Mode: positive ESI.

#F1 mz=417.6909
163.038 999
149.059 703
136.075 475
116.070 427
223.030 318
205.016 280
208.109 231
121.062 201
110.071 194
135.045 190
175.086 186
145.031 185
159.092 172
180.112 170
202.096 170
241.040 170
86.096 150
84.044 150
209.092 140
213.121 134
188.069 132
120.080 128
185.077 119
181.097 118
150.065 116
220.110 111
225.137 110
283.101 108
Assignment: Fragments with one fitting formula: 120.080 C8H10N+, 116.070 C5H10NO2+, 86.096 C5H12N+. It comes off at 2.8 min.

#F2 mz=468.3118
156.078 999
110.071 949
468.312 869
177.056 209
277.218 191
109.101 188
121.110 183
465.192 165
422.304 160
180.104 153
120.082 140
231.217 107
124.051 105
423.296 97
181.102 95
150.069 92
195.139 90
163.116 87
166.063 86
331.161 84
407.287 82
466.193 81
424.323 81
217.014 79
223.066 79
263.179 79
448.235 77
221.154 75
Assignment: Precursor loses CH2O2 to 422.304. Fragments with one fitting formula: 109.101 C8H13+. It comes off at 4.1 min.

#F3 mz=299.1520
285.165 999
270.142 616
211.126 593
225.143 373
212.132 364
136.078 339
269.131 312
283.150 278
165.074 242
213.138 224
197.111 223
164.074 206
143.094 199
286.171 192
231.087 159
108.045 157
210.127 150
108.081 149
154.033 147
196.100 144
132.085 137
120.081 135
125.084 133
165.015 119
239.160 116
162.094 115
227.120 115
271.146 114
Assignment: Fragments with one fitting formula: 120.081 C8H10N+, 108.081 C7H10N+. It comes off at 4.2 min.

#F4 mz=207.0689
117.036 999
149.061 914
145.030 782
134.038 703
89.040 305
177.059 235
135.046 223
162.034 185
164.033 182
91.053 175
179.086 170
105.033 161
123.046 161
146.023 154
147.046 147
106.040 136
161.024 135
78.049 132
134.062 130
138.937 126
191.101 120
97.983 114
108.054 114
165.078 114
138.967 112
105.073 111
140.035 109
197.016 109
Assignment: Precursor loses CH2O to 177.059. Fragments with one fitting formula: 89.040 C7H5+. It comes off at 4.3 min.

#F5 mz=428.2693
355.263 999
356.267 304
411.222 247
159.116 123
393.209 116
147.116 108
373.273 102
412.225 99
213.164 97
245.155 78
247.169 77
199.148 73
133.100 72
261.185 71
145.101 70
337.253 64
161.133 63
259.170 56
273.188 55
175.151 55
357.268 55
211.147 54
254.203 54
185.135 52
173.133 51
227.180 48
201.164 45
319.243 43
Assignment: Fragments with one fitting formula: 173.133 C13H17+, 161.133 C12H17+, 159.116 C12H15+, 145.101 C11H13+. It comes off at 5.2 min.

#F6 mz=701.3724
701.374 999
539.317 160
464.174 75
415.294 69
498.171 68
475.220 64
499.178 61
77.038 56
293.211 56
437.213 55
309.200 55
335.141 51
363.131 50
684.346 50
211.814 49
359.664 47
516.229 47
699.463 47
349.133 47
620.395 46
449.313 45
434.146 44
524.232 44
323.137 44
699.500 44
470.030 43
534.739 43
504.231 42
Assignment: Precursor loses NH3 to 684.346, C6H10O5 to 539.317. It comes off at 6.3 min.

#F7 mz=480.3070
308.295 999 C20H38NO+
309.298 184
306.279 128 C20H36NO+
463.285 88 C23H44O7P+ loss of NH3
307.284 86
446.281 56
153.027 44
446.789 37
313.223 35
95.089 34
355.247 30
455.320 30
319.160 30
426.829 30
147.124 28
295.132 28
355.978 28
388.155 28
446.699 28
133.072 27
256.250 26
409.186 26
187.036 26
293.185 26
160.056 25
199.151 25
422.201 25
431.776 25
Assignment: C23H47NO7P+; most likely C23H46NO7P as [M+H]+. No structure assigned. Likely class: Glycerophospholipids. (p = 0.78). It comes off at 6.5 min.
Structure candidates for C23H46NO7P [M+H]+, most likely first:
GP-NAE 18:1, CCCCCCCCC=CCCCCCCCC(=O)NCCOP(=O)(O)OCC(O)CO (66%)
CCCCCCCCC=CCCCCCCCC(=O)C(CN)OP(=O)(O)OCC(O)CO (4%)
something else (30%)

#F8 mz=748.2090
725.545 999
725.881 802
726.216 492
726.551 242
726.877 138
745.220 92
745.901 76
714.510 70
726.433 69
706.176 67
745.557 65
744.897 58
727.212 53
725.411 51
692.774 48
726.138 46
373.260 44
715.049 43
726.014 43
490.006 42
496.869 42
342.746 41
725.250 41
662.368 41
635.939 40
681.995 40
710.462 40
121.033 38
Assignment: Tentative composition C34H38NO18+. Some main peaks are unassigned, so the spectrum may be mixed. It comes off at 11.5 min.

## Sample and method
Sample origin: Mus musculus
Acquired on: maXis
Treatment: 3SL in drinking water
Treatment stage: Pre-treatment
Material: feces
Time: d2 before treamtent
Method: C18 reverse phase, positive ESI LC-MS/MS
